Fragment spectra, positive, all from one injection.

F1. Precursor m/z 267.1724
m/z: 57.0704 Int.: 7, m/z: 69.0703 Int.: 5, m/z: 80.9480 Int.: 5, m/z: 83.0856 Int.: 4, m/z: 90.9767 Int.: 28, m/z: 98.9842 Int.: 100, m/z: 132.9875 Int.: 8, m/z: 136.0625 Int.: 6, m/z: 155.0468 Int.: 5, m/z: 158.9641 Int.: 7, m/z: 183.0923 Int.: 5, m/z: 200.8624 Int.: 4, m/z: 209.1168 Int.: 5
Tentatively Tributyl phosphate, CCCCOP(=O)(OCCCC)OCCCC (C12H27O4P, [M+H]+). (p = 0.59). It comes off at 5.5 min.
Ranked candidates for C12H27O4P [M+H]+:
- 59% Tributyl phosphate, CCCCOP(=O)(OCCCC)OCCCC
- 6% Triisobutyl phosphate, CC(C)COP(=O)(OCC(C)C)OCC(C)C
- 35% other
Peaks:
- 57.0704 = C4H9+
- 69.0703 = C5H9+
- 83.0856 = C6H11+
- 98.9842 = H4O4P+
- 155.0468 = C4H12O4P+

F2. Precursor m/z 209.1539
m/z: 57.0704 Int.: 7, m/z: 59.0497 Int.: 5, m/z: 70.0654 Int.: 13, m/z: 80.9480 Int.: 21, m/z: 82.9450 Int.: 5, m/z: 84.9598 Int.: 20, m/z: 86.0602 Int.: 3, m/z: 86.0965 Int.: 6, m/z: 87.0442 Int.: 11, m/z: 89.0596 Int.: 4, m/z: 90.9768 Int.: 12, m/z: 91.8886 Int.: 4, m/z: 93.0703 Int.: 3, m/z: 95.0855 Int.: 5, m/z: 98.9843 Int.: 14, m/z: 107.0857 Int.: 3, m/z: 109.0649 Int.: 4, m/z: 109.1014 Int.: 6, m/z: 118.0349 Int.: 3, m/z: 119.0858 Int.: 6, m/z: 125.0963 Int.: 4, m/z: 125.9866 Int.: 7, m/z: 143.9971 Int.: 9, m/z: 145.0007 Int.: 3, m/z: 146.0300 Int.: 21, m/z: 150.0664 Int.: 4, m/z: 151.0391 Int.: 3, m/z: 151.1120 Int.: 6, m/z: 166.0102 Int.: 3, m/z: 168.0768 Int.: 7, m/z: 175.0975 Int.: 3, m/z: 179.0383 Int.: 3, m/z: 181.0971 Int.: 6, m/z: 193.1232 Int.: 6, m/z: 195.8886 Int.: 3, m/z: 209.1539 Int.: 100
Small ions: 151.1120 C10H15O+, 125.0963 C8H13O+, 119.0858 C9H11+, 109.1014 C8H13+, 109.0649 C7H9O+, 107.0857 C8H11+, 95.0855 C7H11+, 93.0703 C7H9+, 89.0596 C4H9O2+, 87.0442 C4H7O2+, 86.0965 C5H12N+, 59.0497 C3H7O+, 57.0704 C4H9+. Often a marker: 89.0596 (polyethylene glycol unit), 86.0965 (leucine or isoleucine immonium); isomers are possible. No formula scored well. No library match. It comes off at 5.4 min.

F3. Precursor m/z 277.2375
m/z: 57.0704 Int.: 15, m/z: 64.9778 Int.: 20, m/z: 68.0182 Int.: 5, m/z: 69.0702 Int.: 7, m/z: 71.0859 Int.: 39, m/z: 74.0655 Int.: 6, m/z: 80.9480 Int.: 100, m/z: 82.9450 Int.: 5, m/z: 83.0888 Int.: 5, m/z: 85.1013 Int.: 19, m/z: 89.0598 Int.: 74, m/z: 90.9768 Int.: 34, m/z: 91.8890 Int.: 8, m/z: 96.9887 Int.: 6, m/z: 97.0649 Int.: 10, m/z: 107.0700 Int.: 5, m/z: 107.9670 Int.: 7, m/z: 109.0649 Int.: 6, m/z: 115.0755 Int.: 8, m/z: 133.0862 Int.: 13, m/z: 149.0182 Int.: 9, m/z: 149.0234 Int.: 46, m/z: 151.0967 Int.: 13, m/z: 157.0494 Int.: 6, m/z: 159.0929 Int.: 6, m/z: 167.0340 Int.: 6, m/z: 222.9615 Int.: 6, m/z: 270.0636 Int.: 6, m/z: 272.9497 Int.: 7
Ion formula C15H33O4+; adduct and structure open. It comes off at 5.0 min.

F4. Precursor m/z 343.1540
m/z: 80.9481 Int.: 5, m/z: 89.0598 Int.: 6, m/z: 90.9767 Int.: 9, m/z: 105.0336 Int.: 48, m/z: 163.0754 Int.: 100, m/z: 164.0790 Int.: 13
Tentatively Di(propylene glycol) dibenzoate, CC(COCC(C)OC(=O)c1ccccc1)OC(=O)c1ccccc1 (C20H22O5, [M+H]+). Likely class: Benzene and substituted derivatives. (p = 0.60). It comes off at 5.6 min.
Ranked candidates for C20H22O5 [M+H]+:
- 60% Di(propylene glycol) dibenzoate, CC(COCC(C)OC(=O)c1ccccc1)OC(=O)c1ccccc1
- 11% 2-(2-benzoyloxypropoxy)propyl benzoate, CC(COC(=O)c1ccccc1)OCC(C)OC(=O)c1ccccc1
- 10% 3-(3-benzoyloxypropoxy)propyl benzoate, O=C(OCCCOCCCOC(=O)c1ccccc1)c1ccccc1
- 9% 2-(1-benzoyloxypropan-2-yloxy)propyl benzoate, CC(COC(=O)c1ccccc1)OC(C)COC(=O)c1ccccc1
- 10% other
Peaks:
- 105.0336 = C7H5O+
- 163.0754 = C10H11O2+

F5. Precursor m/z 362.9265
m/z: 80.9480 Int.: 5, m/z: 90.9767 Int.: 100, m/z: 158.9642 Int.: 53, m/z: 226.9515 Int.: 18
Probably not a sample metabolite as such: salt cluster ion, C5H5O10Na6+. (p = 0.94). It comes off at 5.4 min.

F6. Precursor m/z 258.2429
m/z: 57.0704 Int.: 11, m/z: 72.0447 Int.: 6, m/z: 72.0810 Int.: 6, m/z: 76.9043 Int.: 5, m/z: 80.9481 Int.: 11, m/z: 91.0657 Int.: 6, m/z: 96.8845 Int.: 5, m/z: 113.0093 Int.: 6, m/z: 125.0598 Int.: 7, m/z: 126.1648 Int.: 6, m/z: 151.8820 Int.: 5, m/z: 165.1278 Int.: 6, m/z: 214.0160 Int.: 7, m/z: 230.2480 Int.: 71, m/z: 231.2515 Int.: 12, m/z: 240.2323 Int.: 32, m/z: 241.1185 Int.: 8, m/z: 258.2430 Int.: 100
Ion formula C15H32NO2+; adduct and structure open. This scan alone may not settle the call. (p = 0.96). It comes off at 5.4 min.
Peaks:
- 57.0704 = C4H9+
- 72.0447 = C3H6NO+
- 72.0810 = C4H10N+
- 230.2480 = C14H32NO+
- 240.2323 = C15H30NO+
- 258.2430 = C15H32NO2+ precursor

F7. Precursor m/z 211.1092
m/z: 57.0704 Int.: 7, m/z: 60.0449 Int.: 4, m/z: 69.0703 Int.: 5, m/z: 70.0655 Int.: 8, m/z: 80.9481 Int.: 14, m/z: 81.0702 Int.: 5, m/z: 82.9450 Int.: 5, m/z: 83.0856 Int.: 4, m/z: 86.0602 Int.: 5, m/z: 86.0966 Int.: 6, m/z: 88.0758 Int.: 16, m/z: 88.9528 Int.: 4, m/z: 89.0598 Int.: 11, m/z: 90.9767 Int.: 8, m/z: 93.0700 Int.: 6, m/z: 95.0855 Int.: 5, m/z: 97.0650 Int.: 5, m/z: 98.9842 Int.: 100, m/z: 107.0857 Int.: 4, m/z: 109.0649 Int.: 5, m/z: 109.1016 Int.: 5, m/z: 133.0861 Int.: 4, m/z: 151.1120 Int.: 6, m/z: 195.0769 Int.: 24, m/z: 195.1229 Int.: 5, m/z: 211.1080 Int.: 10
Ion C8H20O4P+, likely [M+H]+ of C8H19O4P; structure open. (p = 0.76). It comes off at 5.3 min.
Ranked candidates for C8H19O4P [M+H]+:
- 18% Di-n-butyl phosphate, CCCCOP(=O)(O)OCCCC
- 10% Octyl dihydrogen phosphate, CCCCCCCCOP(=O)(O)O
- 4% 2-Ethylhexyl dihydrogen phosphate, CCCCC(CC)COP(=O)(O)O
- 68% other
Peaks:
- 57.0704 = C4H9+
- 69.0703 = C5H9+
- 81.0702 = C6H9+
- 83.0856 = C6H11+
- 93.0700 = C7H9+
- 95.0855 = C7H11+
- 97.0650 = C6H9O+
- 98.9842 = H4O4P+
- 107.0857 = C8H11+
- 109.0649 = C7H9O+
- 109.1016 = C8H13+
- 211.1080 = C8H20O4P+ precursor

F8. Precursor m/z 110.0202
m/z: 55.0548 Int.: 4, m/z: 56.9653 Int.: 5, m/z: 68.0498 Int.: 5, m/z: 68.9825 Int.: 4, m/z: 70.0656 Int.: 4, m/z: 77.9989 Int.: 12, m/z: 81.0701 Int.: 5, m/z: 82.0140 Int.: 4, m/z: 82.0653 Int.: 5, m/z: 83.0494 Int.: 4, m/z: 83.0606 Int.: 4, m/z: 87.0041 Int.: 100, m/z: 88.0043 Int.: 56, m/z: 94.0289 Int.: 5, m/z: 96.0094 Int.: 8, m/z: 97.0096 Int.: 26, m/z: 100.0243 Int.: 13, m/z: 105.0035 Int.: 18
Probably not a sample metabolite as such: magnesium adduct ion, MgC2H4N3O+. (p = 0.91). It comes off at 5.3 min.

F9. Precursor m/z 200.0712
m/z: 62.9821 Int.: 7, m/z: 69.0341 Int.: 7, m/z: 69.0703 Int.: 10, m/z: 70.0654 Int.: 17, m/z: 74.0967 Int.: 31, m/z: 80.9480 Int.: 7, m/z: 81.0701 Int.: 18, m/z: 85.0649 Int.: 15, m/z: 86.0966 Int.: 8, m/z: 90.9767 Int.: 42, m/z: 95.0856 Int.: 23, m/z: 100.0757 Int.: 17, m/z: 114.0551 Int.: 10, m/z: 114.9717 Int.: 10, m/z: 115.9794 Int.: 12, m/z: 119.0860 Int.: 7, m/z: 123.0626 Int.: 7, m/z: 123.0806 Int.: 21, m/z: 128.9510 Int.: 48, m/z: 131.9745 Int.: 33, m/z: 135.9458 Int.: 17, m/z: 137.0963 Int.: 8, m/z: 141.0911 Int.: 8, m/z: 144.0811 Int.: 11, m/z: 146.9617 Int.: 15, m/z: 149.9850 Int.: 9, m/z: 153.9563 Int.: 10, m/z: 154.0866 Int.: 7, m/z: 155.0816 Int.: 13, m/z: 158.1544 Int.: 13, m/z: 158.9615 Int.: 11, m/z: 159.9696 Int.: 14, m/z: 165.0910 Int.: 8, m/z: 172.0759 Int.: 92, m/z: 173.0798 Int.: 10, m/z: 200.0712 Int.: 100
Best ion formula, uncertain: C12H10NO2+. The call may need more than this one scan. It comes off at 5.5 min.

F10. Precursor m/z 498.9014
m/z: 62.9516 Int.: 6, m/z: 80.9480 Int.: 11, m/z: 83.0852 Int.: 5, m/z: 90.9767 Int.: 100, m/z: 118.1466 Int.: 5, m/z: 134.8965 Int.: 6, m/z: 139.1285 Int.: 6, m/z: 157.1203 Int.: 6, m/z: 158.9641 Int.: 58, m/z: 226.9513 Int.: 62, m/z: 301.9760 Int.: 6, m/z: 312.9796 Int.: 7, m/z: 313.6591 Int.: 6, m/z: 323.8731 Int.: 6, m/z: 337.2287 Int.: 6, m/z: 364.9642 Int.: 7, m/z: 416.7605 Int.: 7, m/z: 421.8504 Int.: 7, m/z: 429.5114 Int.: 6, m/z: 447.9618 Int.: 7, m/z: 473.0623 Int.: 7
Probably not a sample metabolite as such: salt cluster ion, C7H3O10F6Na6+. (p = 0.96). It comes off at 5.1 min.

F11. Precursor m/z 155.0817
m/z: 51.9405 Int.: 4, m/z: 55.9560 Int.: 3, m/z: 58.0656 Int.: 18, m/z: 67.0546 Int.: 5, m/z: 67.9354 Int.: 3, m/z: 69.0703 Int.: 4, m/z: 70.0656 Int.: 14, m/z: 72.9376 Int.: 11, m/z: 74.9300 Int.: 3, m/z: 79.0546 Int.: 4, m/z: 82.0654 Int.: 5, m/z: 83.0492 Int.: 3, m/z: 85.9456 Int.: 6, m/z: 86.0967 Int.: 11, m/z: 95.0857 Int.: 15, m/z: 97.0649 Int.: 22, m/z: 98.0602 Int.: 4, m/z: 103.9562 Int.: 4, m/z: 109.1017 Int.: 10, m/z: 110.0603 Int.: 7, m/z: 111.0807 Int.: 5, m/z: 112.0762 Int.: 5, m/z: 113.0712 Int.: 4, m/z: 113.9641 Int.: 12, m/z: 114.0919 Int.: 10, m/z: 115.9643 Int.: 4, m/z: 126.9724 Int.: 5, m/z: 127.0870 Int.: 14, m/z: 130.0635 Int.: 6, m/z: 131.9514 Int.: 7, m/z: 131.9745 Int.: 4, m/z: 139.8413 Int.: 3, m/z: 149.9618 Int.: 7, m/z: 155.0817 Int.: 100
[M+H]+ of C7H10N2O2; probably Cyclo-prolylglycine, O=C1NCC(=O)N2CCCC12 or a near isomer. It comes off at 5.5 min.

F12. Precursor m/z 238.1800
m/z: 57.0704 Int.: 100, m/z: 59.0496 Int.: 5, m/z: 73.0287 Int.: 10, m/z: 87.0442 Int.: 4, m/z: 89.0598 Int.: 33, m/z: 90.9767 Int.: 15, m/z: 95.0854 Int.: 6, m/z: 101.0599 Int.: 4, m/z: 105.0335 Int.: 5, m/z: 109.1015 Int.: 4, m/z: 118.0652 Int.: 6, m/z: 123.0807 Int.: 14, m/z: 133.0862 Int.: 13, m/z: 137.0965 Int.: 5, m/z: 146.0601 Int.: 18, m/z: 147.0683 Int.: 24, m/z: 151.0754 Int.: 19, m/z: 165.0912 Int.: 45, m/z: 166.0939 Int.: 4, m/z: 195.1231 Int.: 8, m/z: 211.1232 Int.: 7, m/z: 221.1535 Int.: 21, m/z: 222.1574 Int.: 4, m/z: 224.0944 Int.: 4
Tentatively 2,6-Di-tert-butyl-1,4-benzoquinone, CC(C)(C)C1=CC(=O)C=C(C(C)(C)C)C1=O (C14H20O2, [M+NH4]+). (p = 0.60). It comes off at 5.3 min.
Ranked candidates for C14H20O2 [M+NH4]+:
- 60% 2,6-Di-tert-butyl-1,4-benzoquinone, CC(C)(C)C1=CC(=O)C=C(C(C)(C)C)C1=O
- 12% CC(C)(C)C1=CC(=O)C(C(C)(C)C)=CC1=O
- 28% other
Peaks:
- 57.0704 = C4H9+
- 59.0496 = C3H7O+
- 73.0287 = C3H5O2+
- 87.0442 = C4H7O2+
- 95.0854 = C7H11+
- 101.0599 = C5H9O2+
- 105.0335 = C7H5O+
- 109.1015 = C8H13+
- 123.0807 = C8H11O+
- 137.0965 = C9H13O+
- 151.0754 = C9H11O2+
- 165.0912 = C10H13O2+
- 221.1535 = C14H21O2+

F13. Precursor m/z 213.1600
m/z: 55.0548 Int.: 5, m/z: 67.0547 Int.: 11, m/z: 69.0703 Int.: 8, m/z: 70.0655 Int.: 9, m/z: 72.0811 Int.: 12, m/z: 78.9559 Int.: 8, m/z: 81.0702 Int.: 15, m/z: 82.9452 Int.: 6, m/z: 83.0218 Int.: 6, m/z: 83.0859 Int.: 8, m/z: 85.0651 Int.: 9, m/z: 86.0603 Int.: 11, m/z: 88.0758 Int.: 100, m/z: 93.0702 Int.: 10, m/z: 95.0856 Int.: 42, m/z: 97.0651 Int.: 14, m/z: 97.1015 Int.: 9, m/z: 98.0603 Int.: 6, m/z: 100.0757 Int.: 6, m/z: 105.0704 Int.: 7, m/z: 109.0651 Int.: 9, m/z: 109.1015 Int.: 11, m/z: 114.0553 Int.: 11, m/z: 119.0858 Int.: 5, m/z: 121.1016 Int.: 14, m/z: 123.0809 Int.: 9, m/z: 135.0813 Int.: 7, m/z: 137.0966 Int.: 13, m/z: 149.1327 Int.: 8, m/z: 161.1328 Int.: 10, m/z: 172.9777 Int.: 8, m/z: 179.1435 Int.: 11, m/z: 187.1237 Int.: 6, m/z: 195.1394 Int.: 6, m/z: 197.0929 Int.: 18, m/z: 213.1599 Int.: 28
Best ion formula, uncertain: C11H21N2O2+. (p = 0.53). It comes off at 5.1 min.
Peaks:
- 55.0548 = C4H7+
- 67.0547 = C5H7+
- 69.0703 = C5H9+
- 70.0655 = C4H8N+
- 72.0811 = C4H10N+
- 81.0702 = C6H9+
- 83.0859 = C6H11+
- 85.0651 = C5H9O+
- 86.0603 = C4H8NO+
- 88.0758 = C4H10NO+
- 93.0702 = C7H9+
- 95.0856 = C7H11+
- 97.0651 = C6H9O+
- 97.1015 = C7H13+
- 98.0603 = C5H8NO+
- 100.0757 = C5H10NO+
- 105.0704 = C8H9+
- 109.0651 = C7H9O+
- 109.1015 = C8H13+
- 114.0553 = C5H8NO2+
- 119.0858 = C9H11+
- 121.1016 = C9H13+
- 123.0809 = C8H11O+
- 135.0813 = C9H11O+
- 137.0966 = C9H13O+
- 213.1599 = C11H21N2O2+ precursor

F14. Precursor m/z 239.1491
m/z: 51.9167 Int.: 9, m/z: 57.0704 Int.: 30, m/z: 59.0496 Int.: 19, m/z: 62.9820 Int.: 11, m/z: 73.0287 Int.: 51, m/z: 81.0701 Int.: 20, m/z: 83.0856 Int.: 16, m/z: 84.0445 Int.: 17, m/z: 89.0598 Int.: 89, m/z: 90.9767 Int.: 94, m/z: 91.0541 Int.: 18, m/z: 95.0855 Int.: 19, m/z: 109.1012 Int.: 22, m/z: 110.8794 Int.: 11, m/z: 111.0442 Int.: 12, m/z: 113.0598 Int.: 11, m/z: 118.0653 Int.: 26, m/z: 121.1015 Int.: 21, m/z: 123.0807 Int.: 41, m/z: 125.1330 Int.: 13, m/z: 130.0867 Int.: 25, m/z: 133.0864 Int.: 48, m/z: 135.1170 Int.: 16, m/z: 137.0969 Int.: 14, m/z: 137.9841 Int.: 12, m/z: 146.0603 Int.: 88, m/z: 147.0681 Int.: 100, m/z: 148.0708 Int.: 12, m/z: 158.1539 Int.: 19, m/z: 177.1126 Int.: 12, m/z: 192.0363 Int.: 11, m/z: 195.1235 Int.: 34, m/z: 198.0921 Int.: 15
Ion formula C10H23O6+; adduct and structure open. (p = 0.98). It comes off at 5.5 min.
Peaks:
- 57.0704 = C4H9+
- 59.0496 = C3H7O+
- 73.0287 = C3H5O2+
- 81.0701 = C6H9+
- 83.0856 = C6H11+
- 89.0598 = C4H9O2+
- 91.0541 = C7H7+
- 95.0855 = C7H11+
- 109.1012 = C8H13+
- 111.0442 = C6H7O2+
- 113.0598 = C6H9O2+
- 121.1015 = C9H13+
- 123.0807 = C8H11O+
- 125.1330 = C9H17+
- 133.0864 = C6H13O3+
- 137.0969 = C9H13O+
- 177.1126 = C8H17O4+
- 195.1235 = C8H19O5+

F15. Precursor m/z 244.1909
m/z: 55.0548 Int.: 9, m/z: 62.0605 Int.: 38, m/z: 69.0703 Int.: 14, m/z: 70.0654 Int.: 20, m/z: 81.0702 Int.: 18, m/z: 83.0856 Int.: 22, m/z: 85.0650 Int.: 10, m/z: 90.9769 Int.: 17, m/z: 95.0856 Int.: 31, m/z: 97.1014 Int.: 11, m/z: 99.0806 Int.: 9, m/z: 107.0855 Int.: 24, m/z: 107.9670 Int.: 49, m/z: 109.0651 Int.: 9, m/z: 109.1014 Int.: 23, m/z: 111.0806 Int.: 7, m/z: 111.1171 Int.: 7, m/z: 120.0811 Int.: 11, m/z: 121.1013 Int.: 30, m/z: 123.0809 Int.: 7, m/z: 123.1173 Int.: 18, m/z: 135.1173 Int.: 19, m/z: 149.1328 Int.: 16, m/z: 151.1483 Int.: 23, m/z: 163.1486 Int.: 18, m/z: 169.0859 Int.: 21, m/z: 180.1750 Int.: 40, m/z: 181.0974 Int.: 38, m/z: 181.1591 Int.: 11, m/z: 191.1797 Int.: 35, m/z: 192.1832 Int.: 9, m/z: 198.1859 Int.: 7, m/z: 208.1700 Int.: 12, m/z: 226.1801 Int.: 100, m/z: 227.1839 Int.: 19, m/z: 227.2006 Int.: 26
Ion C13H26NO3+, likely [M+H]+ of C13H25NO3; structure open. Likely class: Fatty Acyls. (p = 0.89). It comes off at 4.9 min.
Ranked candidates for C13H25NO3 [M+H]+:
- 13% 13-amino-13-oxotridecanoic acid, NC(=O)CCCCCCCCCCCC(=O)O (in silico)
- 5% N-Undecanoylglycine, CCCCCCCCCCC(=O)NCC(=O)O
- 82% other
Peaks:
- 55.0548 = C4H7+
- 62.0605 = C2H8NO+
- 69.0703 = C5H9+
- 70.0654 = C4H8N+
- 81.0702 = C6H9+
- 83.0856 = C6H11+
- 85.0650 = C5H9O+
- 95.0856 = C7H11+
- 97.1014 = C7H13+
- 99.0806 = C6H11O+
- 107.0855 = C8H11+
- 109.0651 = C7H9O+
- 109.1014 = C8H13+
- 111.0806 = C7H11O+
- 111.1171 = C8H15+
- 120.0811 = C8H10N+
- 121.1013 = C9H13+
- 123.0809 = C8H11O+
- 123.1173 = C9H15+
- 135.1173 = C10H15+
- 149.1328 = C11H17+
- 151.1483 = C11H19+
- 163.1486 = C12H19+
- 180.1750 = C12H22N+
- 181.1591 = C12H21O+
- 198.1859 = C12H24NO+
- 208.1700 = C13H22NO+
- 226.1801 = C13H24NO2+

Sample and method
Sample metadata: a blank or control run
